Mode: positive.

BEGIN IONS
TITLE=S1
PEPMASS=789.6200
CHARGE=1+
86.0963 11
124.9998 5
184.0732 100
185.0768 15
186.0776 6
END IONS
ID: Best ion formula, uncertain: C44H87NO8P+. What was isolated is the M+1 isotope of that ion. Estimated probability 0.54. Eluted at 5.4 min.

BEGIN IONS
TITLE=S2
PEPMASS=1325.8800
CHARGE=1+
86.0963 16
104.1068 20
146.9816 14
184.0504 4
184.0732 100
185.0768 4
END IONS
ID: Small ions: 104.1068 C5H14NO+, 86.0963 C5H12N+. Often a marker: 104.1068 (choline); isomers are possible. Eluted at 5.1 min.

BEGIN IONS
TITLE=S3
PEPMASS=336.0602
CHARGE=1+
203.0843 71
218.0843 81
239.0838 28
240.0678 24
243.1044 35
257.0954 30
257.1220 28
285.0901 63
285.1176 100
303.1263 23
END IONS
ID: No annotation. Eluted at 3.0 min.

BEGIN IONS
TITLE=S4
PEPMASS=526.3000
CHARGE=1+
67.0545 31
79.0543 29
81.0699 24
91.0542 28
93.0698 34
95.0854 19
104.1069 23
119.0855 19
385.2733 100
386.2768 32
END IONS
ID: Small ions: 119.0855 C9H11+, 104.1069 C5H14NO+, 95.0854 C7H11+, 93.0698 C7H9+, 91.0542 C7H7+, 81.0699 C6H9+, 79.0543 C6H7+, 67.0545 C5H7+. Often a marker: 104.1069 (choline), 91.0542 (benzyl or tropylium); isomers are possible. Eluted at 5.0 min.

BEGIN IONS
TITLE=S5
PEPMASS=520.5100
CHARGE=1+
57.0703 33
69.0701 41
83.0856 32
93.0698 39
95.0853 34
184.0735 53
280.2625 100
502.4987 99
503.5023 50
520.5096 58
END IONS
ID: Mass differences fit H2O to 502.4987. Small ions: 95.0853 C7H11+, 93.0698 C7H9+, 83.0856 C6H11+, 69.0701 C5H9+, 57.0703 C4H9+. Eluted at 5.9 min.

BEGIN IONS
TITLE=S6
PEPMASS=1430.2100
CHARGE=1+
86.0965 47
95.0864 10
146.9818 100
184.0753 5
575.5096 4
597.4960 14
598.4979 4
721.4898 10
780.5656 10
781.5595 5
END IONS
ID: Small ions: 95.0864 C7H11+, 86.0965 C5H12N+. Eluted at 7.2 min.

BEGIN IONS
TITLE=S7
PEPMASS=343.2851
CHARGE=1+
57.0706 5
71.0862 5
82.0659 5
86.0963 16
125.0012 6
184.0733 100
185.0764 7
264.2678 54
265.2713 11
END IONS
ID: Ranked ion formulas (unconfirmed): C21H35N4+ (score 0.11, explains 74%). Small ions: 86.0963 C5H12N+, 82.0659 C5H8N+. Eluted at 6.7 min.

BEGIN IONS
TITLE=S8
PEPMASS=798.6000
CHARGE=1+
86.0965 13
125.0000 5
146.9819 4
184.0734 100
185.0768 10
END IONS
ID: Best ion formula, uncertain: C45H85NO8P+. Eluted at 6.2 min.
Peak assignments: m/z 86.0965 C5H12N+; m/z 125.0000 C2H6O4P+; m/z 184.0734 C5H15NO4P+

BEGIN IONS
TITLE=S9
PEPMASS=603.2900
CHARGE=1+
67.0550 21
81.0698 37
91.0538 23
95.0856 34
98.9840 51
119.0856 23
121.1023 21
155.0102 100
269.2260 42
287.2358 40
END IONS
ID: Best ion formula, uncertain: C29H48O11P+. Estimated probability 0.69. Eluted at 5.1 min.
Peak assignments: m/z 67.0550 C5H7+; m/z 81.0698 C6H9+; m/z 91.0538 C7H7+; m/z 95.0856 C7H11+; m/z 98.9840 H4O4P+; m/z 119.0856 C9H11+; m/z 155.0102 C3H8O5P+; m/z 269.2260 C20H29+; m/z 287.2358 C20H31O+

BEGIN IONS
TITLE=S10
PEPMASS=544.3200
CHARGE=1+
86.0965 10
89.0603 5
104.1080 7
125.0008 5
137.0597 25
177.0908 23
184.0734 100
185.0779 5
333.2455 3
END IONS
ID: Ranked ion formulas (unconfirmed): C30H46N3O4S+ (score 0.09, explains 81%). Small ions: 89.0603 C4H9O2+, 86.0965 C5H12N+. Eluted at 4.7 min.

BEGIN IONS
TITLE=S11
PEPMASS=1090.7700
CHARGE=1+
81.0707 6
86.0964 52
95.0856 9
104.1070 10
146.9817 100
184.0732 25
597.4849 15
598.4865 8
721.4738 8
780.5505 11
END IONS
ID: Small ions: 104.1070 C5H14NO+, 95.0856 C7H11+, 86.0964 C5H12N+, 81.0707 C6H9+. Eluted at 5.0 min.

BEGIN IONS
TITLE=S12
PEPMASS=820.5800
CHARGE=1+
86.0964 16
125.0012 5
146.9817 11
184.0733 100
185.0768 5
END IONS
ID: Best ion formula, uncertain: C45H84NNaO8P+. Class: Glycerophospholipids. Another ion of the same compound would help confirm this. Estimated probability 0.83. Eluted at 6.1 min.
Peak assignments: m/z 86.0964 C5H12N+; m/z 146.9817 C2H5NaO4P+

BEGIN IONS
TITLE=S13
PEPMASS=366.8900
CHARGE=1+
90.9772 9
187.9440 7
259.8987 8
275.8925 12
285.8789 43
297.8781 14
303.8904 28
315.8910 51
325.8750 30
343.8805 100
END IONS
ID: Likely inorganic or metal-containing ion. Estimated probability 0.80. Eluted at 7.9 min.

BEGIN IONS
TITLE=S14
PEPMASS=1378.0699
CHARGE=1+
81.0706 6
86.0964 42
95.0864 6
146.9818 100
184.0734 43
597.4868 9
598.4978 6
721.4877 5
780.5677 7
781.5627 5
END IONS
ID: Small ions: 95.0864 C7H11+, 86.0964 C5H12N+, 81.0706 C6H9+. Eluted at 5.9 min.

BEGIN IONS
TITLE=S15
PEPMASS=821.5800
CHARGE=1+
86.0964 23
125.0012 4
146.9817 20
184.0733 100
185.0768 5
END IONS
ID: Tentatively the lipid PC 38:7 (C46H78NO8P, [M+NH4]+). Another ion of the same compound would help confirm this. Estimated probability 0.54. Eluted at 6.7 min.
Peak assignments: m/z 86.0964 C5H12N+; m/z 184.0733 C5H15NO4P+

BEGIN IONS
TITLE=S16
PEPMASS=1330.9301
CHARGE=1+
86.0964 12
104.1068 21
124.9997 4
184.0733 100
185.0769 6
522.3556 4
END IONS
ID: Small ions: 104.1068 C5H14NO+, 86.0964 C5H12N+. Often a marker: 104.1068 (choline); isomers are possible. Eluted at 5.2 min.

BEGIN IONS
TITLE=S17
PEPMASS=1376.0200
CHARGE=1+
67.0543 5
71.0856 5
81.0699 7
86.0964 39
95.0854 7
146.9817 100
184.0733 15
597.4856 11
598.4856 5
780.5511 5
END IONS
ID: Small ions: 95.0854 C7H11+, 86.0964 C5H12N+, 81.0699 C6H9+. Eluted at 5.8 min.

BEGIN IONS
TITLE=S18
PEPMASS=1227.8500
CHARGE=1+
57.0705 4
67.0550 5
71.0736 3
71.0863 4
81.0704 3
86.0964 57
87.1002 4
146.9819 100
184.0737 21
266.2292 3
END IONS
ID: Small ions: 86.0964 C5H12N+, 67.0550 C5H7+. Eluted at 7.5 min.

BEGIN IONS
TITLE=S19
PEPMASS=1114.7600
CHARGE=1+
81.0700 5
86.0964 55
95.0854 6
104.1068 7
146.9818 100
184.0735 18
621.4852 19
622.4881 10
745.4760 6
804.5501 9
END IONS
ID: Small ions: 104.1068 C5H14NO+, 95.0854 C7H11+, 86.0964 C5H12N+, 81.0700 C6H9+. Eluted at 5.0 min.

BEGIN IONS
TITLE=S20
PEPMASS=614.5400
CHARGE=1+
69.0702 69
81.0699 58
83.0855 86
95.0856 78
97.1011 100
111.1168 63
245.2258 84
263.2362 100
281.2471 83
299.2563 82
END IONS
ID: Tentatively the lipid FA 36:2;O4 (C36H68O6, [M+NH4]+). Estimated probability 0.62. Eluted at 6.0 min.
Peak assignments: m/z 69.0702 C5H9+; m/z 81.0699 C6H9+; m/z 83.0855 C6H11+; m/z 95.0856 C7H11+; m/z 97.1011 C7H13+; m/z 111.1168 C8H15+; m/z 245.2258 C18H29+; m/z 263.2362 C18H31O+; m/z 281.2471 C18H33O2+; m/z 299.2563 C18H35O3+

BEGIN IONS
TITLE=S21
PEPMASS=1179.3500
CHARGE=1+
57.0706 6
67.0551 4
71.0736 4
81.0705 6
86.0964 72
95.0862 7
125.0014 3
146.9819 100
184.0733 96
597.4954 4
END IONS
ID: Small ions: 95.0862 C7H11+, 86.0964 C5H12N+, 81.0705 C6H9+, 57.0706 C4H9+. Eluted at 7.1 min.

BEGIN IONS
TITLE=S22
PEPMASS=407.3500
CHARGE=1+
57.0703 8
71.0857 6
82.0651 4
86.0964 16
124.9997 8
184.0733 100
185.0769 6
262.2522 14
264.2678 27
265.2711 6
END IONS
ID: Small ions: 86.0964 C5H12N+, 71.0857 C5H11+, 57.0703 C4H9+. Eluted at 5.5 min.

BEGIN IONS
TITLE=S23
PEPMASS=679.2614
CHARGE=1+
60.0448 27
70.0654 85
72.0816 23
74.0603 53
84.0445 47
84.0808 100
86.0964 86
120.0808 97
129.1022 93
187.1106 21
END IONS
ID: Small ions: 120.0808 C8H10N+, 86.0964 C5H12N+, 84.0808 C5H10N+, 84.0445 C4H6NO+, 74.0603 C3H8NO+, 72.0816 C4H10N+, 70.0654 C4H8N+, 60.0448 C2H6NO+. Often a marker: 120.0808 (phenylalanine immonium), 84.0808 (lysine or pipecolate immonium), 84.0445 (glutamate or glutamine fragment); isomers are possible. Eluted at 3.9 min.

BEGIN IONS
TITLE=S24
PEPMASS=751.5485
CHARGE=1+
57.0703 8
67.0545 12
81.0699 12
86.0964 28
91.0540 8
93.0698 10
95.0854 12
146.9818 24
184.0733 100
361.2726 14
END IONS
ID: Small ions: 95.0854 C7H11+, 93.0698 C7H9+, 91.0540 C7H7+, 86.0964 C5H12N+, 81.0699 C6H9+, 67.0545 C5H7+, 57.0703 C4H9+. Eluted at 5.3 min.

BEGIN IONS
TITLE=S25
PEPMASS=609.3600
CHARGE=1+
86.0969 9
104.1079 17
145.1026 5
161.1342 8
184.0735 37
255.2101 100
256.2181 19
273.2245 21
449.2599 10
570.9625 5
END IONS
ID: Small ions: 104.1079 C5H14NO+, 86.0969 C5H12N+. Often a marker: 104.1079 (choline); isomers are possible. Eluted at 4.8 min.

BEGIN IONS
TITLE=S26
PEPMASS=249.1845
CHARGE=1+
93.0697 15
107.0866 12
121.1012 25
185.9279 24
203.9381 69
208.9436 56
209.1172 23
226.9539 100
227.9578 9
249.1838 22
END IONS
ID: Best ion formula, uncertain: C16H25O2+. Another ion of the same compound would help confirm this. Some main peaks are unassigned, so the spectrum may be mixed. Eluted at 3.8 min.

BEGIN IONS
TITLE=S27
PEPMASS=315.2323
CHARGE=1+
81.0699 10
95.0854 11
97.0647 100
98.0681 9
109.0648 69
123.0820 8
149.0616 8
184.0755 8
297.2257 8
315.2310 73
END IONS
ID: Tentatively progesterone, CC(=O)C1CCC2C3CCC4=CC(=O)CCC4(C)C3CCC12C (C21H30O2, [M+H]+). Class: Steroids and steroid derivatives. Estimated probability 0.54. Eluted at 5.0 min.
Peak assignments: m/z 81.0699 C6H9+; m/z 95.0854 C7H11+; m/z 97.0647 C6H9O+; m/z 109.0648 C7H9O+; m/z 315.2310 C21H31O2+ (precursor)
Possible structures for C21H30O2 [M+H]+ (probability): 0.54 progesterone, CC(=O)C1CCC2C3CCC4=CC(=O)CCC4(C)C3CCC12C; 0.16 CC(=O)C1CCC2C1CCC1(C)C2CCC2=CC(=O)CCC21C; 0.06 CC(=O)C1CCC2C3CCC4=CC(=O)CCC4C3(C)CCC12C; 0.04 CC(=O)C1CCC2C3CCC4=CCC(=O)CC4(C)C3CCC12C; 0.20 not listed

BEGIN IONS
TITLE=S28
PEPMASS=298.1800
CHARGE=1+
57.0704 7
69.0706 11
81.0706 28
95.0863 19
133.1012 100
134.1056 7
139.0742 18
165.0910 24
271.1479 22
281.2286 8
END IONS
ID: Best ion formula, uncertain: C19H24NO2+. Estimated probability 0.80. Eluted at 3.4 min.
Peak assignments: m/z 57.0704 C4H9+; m/z 69.0706 C5H9+; m/z 81.0706 C6H9+; m/z 95.0863 C7H11+; m/z 133.1012 C10H13+ (C9H11NO2 lost); m/z 165.0910 C10H13O2+ (C9H11N lost)

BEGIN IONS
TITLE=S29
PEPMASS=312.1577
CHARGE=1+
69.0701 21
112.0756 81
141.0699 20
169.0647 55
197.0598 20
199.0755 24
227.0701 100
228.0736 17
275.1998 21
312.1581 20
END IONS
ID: Tentatively Piperettine, O=C(C=CC=CC=Cc1ccc2c(c1)OCO2)N1CCCCC1 (C19H21NO3, [M+H]+). Estimated probability 0.70. Eluted at 5.0 min.
Peak assignments: m/z 69.0701 C5H9+; m/z 112.0756 C6H10NO+; m/z 141.0699 C11H9+ (C8H13NO3 lost); m/z 169.0647 C12H9O+ (C7H13NO2 lost); m/z 197.0598 C13H9O2+ (C6H13NO lost); m/z 199.0755 C13H11O2+ (C6H11NO lost); m/z 227.0701 C14H11O3+ (C5H11N lost); m/z 312.1581 C19H22NO3+ (precursor)
Possible structures for C19H21NO3 [M+H]+ (probability): 0.70 Piperettine, O=C(C=CC=CC=Cc1ccc2c(c1)OCO2)N1CCCCC1; 0.30 not listed

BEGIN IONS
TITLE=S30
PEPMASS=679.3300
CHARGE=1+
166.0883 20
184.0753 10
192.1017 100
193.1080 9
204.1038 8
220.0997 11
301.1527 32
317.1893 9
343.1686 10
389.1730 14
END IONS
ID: Best ion formula, uncertain: C34H48N4NaO9+. Another ion of the same compound would help confirm this. Estimated probability 0.57. Eluted at 3.6 min.
Peak assignments: m/z 184.0753 C12H10NO+; m/z 192.1017 C11H14NO2+; m/z 220.0997 C15H12N2+•

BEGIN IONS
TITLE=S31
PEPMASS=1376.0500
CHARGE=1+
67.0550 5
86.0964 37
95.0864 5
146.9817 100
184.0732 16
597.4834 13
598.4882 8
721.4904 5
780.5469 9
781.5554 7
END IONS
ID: Small ions: 95.0864 C7H11+, 86.0964 C5H12N+. Eluted at 5.9 min.

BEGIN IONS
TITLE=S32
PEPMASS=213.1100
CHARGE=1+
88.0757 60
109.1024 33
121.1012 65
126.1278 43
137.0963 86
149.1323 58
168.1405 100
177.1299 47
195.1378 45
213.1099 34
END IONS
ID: Small ions: 88.0757 C4H10NO+. Eluted at 3.2 min.

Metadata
Sample origin: Homo sapiens
Acquired on: Q Exactive
Preparation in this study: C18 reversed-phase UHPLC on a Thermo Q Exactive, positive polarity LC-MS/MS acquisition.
Method: C18 RP-UHPLC, positive mode, Q Exactive
Material: blood plasma
Study: ONR HumanStudy
Keywords: Sleep
Repository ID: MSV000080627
